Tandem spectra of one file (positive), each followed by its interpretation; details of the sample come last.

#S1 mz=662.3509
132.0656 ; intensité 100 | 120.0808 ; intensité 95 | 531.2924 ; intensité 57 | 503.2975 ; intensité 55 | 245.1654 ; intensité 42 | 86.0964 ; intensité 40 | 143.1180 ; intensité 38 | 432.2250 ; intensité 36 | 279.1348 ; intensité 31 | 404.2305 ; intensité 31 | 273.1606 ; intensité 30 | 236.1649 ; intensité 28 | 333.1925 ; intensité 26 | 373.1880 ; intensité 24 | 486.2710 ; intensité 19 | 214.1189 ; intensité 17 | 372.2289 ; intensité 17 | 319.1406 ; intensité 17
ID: By mass alone: 143.1180 C7H15N2O+, 132.0656 C5H10NO3+, 120.0808 C8H10N+, 86.0964 C5H12N+. Commonly read as 120.0808 (phenylalanine immonium), 86.0964 (leucine or isoleucine immonium), though other structures fit. RT = 4.3 min

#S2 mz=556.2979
312.1553 ; intensité 100 = C14H22N3O5+ | 86.0963 ; intensité 81 = C5H12N+ | 72.0807 ; intensité 79 = C4H10N+ | 255.1338 ; intensité 52 = C12H19N2O4+ | 132.0654 ; intensité 40 = C5H10NO3+ | 227.1391 ; intensité 28 = C11H19N2O3+ | 127.0865 ; intensité 23 = C6H11N2O+ | 155.0813 ; intensité 13 = C7H11N2O2+ | 169.1335 ; intensité 12 = C9H17N2O+ | 303.1530 ; intensité 12 = C11H21N5O5+• | 229.1548 ; intensité 12 = C11H21N2O3+ | 360.1741 ; intensité 11 = C10H26N5O9+ | 302.1502 ; intensité 10 = C16H20N3O3+ | 86.0600 ; intensité 7 = C4H8NO+ | 425.2397 ; intensité 7 = C20H33N4O6+ | 556.2935 ; intensité 6 = C25H42N5O9+ (precursor) | 359.1710 ; intensité 6 = C17H27O8+ | 84.0807 ; intensité 6 = C5H10N+
ID: C25H42N5O9+; most likely C25H41N5O9 as [M+H]+. No structure assigned. RT = 4.3 min

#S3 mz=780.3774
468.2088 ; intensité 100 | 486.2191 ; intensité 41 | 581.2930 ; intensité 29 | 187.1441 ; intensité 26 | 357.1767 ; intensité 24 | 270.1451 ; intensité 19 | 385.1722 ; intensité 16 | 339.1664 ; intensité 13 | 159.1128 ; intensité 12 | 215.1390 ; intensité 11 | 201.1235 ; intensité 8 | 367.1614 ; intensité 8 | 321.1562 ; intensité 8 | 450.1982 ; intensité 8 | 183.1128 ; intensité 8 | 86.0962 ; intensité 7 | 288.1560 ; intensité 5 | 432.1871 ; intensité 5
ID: By mass alone: 159.1128 C7H15N2O2+, 86.0962 C5H12N+. RT = 4.4 min

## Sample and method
Organism: Burkholderia
MS platform: Orbitrap ID-X
Preparation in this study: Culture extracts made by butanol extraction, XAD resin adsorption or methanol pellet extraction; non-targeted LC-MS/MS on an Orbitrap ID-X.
Extract: butanol
Medium: 2S4G
Method: Orbitrap ID-X LC-MS/MS
Data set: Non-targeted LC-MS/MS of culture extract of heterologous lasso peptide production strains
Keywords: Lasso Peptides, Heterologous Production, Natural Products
